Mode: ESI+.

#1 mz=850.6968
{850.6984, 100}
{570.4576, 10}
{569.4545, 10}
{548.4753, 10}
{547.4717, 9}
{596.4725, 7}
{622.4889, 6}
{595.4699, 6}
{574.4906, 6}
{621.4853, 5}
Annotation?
No formula scored well. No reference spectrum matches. Eluted at 68.5 min.

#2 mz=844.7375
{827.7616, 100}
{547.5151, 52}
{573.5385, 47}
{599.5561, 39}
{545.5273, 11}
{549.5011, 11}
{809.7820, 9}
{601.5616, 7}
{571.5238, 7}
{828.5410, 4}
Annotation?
The ion is C53H98NO6+. A better scan would help confirm this. Some main peaks are unassigned, so the spectrum may be mixed. Eluted at 68.6 min.

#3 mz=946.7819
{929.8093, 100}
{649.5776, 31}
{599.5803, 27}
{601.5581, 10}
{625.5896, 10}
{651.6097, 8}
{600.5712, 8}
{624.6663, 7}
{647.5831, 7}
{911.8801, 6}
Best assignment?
Best ion formula, uncertain: C59H105NNaO6+. Another ion of the same compound would help confirm this. Some main peaks are unassigned, so the spectrum may be mixed. Eluted at 68.7 min.

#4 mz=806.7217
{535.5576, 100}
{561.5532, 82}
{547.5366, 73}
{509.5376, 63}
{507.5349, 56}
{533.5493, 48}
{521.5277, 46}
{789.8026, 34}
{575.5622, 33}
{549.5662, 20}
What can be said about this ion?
Best ion formula, uncertain: C50H96NO6+. Eluted at 68.7 min.

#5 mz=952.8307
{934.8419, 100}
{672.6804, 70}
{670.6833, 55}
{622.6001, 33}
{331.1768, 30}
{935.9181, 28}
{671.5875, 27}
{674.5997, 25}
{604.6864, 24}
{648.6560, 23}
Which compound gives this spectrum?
Best ion formula, uncertain: C61H110NO6+. Likely class: Glycerolipids. (p = 0.89). Eluted at 68.8 min.

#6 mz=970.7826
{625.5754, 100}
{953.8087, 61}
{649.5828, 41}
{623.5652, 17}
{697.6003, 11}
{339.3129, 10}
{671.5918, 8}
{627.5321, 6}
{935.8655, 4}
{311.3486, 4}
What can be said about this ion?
Assigned ions: 627.5321 C41H71O4+, 625.5754 C39H77O5+. Best ion formula, uncertain: C63H104NO6+. Eluted at 68.8 min.

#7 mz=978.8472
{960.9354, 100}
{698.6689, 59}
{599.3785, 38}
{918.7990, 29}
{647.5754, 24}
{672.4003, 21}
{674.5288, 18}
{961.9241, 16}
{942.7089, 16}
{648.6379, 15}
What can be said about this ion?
Best ion formula, uncertain: C63H112NO6+. Eluted at 68.8 min.

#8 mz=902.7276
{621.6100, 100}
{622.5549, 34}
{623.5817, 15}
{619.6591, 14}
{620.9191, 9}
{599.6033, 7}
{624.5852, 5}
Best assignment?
Best ion formula, uncertain: C57H98NaO6+. The selected precursor is its M+1 isotope peak. Eluted at 68.9 min.

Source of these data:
Organism or sample type: Mus musculus
Instrument: LTQ Orbitrap Velos Pro
Sample: treatment: mock inoculation (PBS); time: 1 days; method: lipidomics LC-MS/MS positive mode, LTQ Orbitrap Velos Pro; material: lung
Data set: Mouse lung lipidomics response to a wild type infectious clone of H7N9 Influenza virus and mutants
